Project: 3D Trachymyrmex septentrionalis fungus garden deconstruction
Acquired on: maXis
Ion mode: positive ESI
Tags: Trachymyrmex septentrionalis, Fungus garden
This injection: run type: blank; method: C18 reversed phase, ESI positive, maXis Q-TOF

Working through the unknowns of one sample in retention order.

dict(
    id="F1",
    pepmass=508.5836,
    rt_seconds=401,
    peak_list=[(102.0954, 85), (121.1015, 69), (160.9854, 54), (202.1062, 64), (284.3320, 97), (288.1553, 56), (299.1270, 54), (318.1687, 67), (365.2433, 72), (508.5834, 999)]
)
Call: Tentative composition C35H74N+. This scan alone may not settle the call.

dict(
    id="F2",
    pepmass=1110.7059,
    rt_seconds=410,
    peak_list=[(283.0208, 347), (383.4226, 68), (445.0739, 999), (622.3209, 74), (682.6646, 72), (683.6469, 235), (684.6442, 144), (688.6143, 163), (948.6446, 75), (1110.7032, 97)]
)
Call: Tentative composition C54H106NNaO18P+. Class: Sphingolipids. This ion alone may not settle the call.
Fragment ions: m/z 622.3209 C25H53NO14P+; m/z 683.6469 C43H88O3P+; m/z 684.6442 C42H87NO3P+; m/z 1110.7032 precursor

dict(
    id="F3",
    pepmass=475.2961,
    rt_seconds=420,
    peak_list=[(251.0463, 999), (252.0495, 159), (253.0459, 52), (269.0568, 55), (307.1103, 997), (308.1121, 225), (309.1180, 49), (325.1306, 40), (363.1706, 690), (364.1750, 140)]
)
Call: Tentative composition C28H44O4P+. The call may need more than this one scan.
Fragment ions: m/z 251.0463 C12H12O4P+; m/z 307.1103 C16H20O4P+ (C12H24 lost)
Structure candidates for C28H43O4P [M+H]+, most likely first: bis(2,4-ditert-butylphenyl) hydrogen phosphate, CC(C)(C)c1ccc(OP(=O)(O)Oc2ccc(C(C)(C)C)cc2C(C)(C)C)c(C(C)(C)C)c1 (19%); bis(3,5-ditert-butyl-4-hydroxyphenyl)phosphinic acid, CC(C)(C)c1cc(P(=O)(O)c2cc(C(C)(C)C)c(O)c(C(C)(C)C)c2)cc(C(C)(C)C)c1O (3%); CC(C)(C)c1cc(-c2cc(C(C)(C)C)cc(C(C)(C)C)c2OP(O)O)c(O)c(C(C)(C)C)c1 (3%); bis(3,5-ditert-butylphenyl) hydrogen phosphate, CC(C)(C)c1cc(OP(=O)(O)Oc2cc(C(C)(C)C)cc(C(C)(C)C)c2)cc(C(C)(C)C)c1 (3%); none of these (72%)

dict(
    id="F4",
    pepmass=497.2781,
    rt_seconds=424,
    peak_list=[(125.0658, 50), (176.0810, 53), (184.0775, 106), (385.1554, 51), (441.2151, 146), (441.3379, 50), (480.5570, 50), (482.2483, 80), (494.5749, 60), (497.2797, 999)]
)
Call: Tentative composition C24H41N4O5S+. This scan alone may not settle the call.

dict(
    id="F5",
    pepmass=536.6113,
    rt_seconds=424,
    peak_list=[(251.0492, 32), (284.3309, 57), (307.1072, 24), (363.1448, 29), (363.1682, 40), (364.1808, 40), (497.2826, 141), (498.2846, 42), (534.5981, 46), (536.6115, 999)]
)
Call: Tentative composition C37H78N+.

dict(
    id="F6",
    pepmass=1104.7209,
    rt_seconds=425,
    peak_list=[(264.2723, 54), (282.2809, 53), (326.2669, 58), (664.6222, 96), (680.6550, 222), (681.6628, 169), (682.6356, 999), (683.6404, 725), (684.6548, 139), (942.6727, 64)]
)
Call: Tentatively MIPC-D (C24), CCCCCCCCCCCCCCCCCCCCCC(O)C(O)C(=O)NC(COP(=O)(O)OC1C(O)C(O)C(O)C(O)C1OC1OC(CO)C(O)C(O)C1O)C(O)C(O)CCCCCCCCCCCCCC or a related isomer (C54H106NO19P, [M+H]+).
Fragment ions: m/z 282.2809 C18H36NO+; m/z 680.6550 C43H86NO4+; m/z 682.6356 C42H84NO5+; m/z 684.6548 C42H86NO5+
Structure candidates for C54H106NO19P [M+H]+, most likely first: MIPC-D (C24), CCCCCCCCCCCCCCCCCCCCCC(O)C(O)C(=O)NC(COP(=O)(O)OC1C(O)C(O)C(O)C(O)C1OC1OC(CO)C(O)C(O)C1O)C(O)C(O)CCCCCCCCCCCCCC (16%); none of these (84%)

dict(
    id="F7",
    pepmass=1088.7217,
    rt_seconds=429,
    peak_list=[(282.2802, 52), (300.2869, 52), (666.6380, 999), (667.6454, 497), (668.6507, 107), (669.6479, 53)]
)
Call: Tentative composition C54H107NO18P+. Class: Sphingolipids.
Fragment ions: m/z 282.2802 C18H36NO+
Structure candidates for C54H106NO18P [M+H]+, most likely first: MIPC t18:0/24:0, CCCCCCCCCCCCCCCCCCCCCCC(O)C(=O)NC(COP(=O)(O)OC1C(O)C(O)C(O)C(O)C1OC1OC(CO)C(O)C(O)C1O)C(O)C(O)CCCCCCCCCCCCCC (16%); none of these (84%)

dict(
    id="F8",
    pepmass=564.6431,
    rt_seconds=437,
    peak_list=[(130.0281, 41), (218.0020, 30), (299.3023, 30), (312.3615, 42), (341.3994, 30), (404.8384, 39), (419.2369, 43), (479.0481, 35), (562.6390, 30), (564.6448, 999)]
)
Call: Tentative composition C39H82N+.

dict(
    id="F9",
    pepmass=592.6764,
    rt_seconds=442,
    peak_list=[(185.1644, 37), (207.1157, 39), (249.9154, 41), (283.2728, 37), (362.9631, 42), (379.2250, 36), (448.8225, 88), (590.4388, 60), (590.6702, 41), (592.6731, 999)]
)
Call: Tentative composition C41H86N+. This scan alone may not settle the call.

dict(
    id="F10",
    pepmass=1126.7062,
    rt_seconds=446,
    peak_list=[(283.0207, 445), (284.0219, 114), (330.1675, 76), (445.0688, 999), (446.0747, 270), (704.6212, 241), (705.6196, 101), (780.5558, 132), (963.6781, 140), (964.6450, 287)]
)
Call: Tentative composition C54H106NNaO19P+.

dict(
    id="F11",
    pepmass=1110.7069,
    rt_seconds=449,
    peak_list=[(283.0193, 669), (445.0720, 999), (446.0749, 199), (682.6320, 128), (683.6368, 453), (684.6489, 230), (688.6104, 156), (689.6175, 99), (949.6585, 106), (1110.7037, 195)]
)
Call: Tentative composition C54H106NNaO18P+. Class: Sphingolipids. This scan alone may not settle the call.
Fragment ions: m/z 283.0193 C6H13NaO9P+; m/z 682.6320 C42H85NO3P+; m/z 688.6104 C40H82NO7+; m/z 1110.7037 precursor

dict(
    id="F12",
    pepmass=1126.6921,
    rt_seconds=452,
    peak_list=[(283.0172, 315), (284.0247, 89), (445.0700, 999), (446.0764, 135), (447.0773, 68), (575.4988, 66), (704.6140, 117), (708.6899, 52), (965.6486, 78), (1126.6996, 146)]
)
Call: Tentative composition C54H106NNaO19P+.
Fragment ions: m/z 708.6899 C45H90NO4+; m/z 1126.6996 precursor
Structure candidates for C54H106NO19P [M+Na]+, most likely first: MIPC-D (C24), CCCCCCCCCCCCCCCCCCCCCC(O)C(O)C(=O)NC(COP(=O)(O)OC1C(O)C(O)C(O)C(O)C1OC1OC(CO)C(O)C(O)C1O)C(O)C(O)CCCCCCCCCCCCCC (11%); none of these (89%)

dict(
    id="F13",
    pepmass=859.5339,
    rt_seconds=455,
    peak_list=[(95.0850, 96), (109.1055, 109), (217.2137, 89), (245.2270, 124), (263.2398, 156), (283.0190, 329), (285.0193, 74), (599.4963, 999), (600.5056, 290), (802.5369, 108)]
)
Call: C45H80O13P+; most likely C45H79O13P as [M+H]+. No structure assigned. Class: Glycerophospholipids.
Fragment ions: m/z 95.0850 C7H11+; m/z 245.2270 C18H29+; m/z 802.5369 C43H79O11P+•

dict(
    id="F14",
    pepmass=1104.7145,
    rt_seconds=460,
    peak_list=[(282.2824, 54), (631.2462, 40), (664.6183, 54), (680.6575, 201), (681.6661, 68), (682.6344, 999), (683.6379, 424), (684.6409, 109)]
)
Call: Tentatively MIPC-D (C24), CCCCCCCCCCCCCCCCCCCCCC(O)C(O)C(=O)NC(COP(=O)(O)OC1C(O)C(O)C(O)C(O)C1OC1OC(CO)C(O)C(O)C1O)C(O)C(O)CCCCCCCCCCCCCC or a related isomer (C54H106NO19P, [M+H]+).
Fragment ions: m/z 680.6575 C43H86NO4+; m/z 682.6344 C42H84NO5+
Structure candidates for C54H106NO19P [M+H]+, most likely first: MIPC-D (C24), CCCCCCCCCCCCCCCCCCCCCC(O)C(O)C(=O)NC(COP(=O)(O)OC1C(O)C(O)C(O)C(O)C1OC1OC(CO)C(O)C(O)C1O)C(O)C(O)CCCCCCCCCCCCCC (16%); none of these (84%)

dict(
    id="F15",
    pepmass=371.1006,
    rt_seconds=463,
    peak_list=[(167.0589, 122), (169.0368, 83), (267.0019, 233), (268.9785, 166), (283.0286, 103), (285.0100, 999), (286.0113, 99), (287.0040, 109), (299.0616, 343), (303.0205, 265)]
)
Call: Reads as siloxane background ion.
